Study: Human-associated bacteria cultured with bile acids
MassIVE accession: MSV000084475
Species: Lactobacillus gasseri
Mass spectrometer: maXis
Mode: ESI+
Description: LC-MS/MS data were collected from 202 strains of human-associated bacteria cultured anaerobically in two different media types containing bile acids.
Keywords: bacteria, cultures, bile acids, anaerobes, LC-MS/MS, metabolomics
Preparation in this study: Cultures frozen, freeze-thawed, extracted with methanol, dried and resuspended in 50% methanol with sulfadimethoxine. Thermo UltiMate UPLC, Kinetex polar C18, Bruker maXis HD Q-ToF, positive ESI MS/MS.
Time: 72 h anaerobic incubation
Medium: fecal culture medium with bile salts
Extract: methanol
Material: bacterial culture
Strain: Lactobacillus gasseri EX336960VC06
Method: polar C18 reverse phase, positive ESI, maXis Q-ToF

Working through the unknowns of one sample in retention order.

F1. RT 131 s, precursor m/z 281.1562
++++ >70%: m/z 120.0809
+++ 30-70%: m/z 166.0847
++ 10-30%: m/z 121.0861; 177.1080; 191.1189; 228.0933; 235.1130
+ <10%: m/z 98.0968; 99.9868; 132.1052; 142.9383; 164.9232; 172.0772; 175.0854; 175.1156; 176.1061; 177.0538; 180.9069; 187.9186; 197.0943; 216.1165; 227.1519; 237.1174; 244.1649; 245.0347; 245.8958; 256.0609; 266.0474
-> Losses from the precursor: C2H6O to 235.1130.

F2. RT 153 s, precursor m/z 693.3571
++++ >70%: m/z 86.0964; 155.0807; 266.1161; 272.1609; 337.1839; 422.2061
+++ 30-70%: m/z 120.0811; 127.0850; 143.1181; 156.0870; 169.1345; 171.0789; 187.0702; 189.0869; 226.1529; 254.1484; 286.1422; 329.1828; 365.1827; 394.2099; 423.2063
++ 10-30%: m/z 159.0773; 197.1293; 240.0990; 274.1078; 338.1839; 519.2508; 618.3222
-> By mass alone: 143.1181 C7H15N2O+, 120.0811 C8H10N+, 86.0964 C5H12N+. Often a marker: 120.0811 (phenylalanine immonium), 86.0964 (leucine or isoleucine immonium); isomers are possible.

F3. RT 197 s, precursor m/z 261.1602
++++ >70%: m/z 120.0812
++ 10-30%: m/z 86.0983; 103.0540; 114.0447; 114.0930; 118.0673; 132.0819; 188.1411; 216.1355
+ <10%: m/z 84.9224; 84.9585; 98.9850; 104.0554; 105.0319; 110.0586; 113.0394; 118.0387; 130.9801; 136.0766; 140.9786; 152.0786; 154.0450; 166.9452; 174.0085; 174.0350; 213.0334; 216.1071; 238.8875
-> Best ion formula, uncertain: C15H21N2O2+.
Peaks: 103.0540 C8H7+; 113.0394 C9H5+; 120.0812 C8H10N+

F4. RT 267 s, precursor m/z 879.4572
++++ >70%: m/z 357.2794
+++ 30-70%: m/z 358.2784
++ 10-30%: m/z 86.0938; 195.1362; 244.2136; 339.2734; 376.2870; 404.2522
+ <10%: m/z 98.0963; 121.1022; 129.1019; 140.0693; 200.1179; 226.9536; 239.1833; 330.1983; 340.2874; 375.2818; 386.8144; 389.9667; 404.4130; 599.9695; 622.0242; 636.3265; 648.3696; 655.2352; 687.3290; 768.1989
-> By mass alone: 129.1019 C6H13N2O+, 98.0963 C6H12N+.

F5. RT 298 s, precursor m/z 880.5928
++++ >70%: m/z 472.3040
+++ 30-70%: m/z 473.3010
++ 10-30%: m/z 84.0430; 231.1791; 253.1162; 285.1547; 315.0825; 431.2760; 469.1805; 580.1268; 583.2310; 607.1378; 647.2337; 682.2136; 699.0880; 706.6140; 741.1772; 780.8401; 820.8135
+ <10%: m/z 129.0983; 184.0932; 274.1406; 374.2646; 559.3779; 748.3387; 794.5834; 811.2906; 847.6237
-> Best ion formula, uncertain: C50H83NNaO10+. Another ion of the same compound would help confirm this.
Peaks: 274.1406 C14H21NNaO3+; 285.1547 C11H25O8+; 315.0825 C15H16NaO6+; 431.2760 C24H40NaO5+; 473.3010 C30H42NaO3+; 706.6140 C47H80NO3+

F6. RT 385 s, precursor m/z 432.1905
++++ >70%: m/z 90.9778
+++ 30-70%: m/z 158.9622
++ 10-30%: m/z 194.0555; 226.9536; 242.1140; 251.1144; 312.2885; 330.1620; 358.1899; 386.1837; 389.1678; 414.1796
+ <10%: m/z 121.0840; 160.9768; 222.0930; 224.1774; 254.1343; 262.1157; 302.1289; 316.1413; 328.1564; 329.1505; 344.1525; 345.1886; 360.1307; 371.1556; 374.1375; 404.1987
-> Losses from the precursor: H2O to 414.1796, CH2O2 to 386.1837, C2H2O3 to 358.1899.
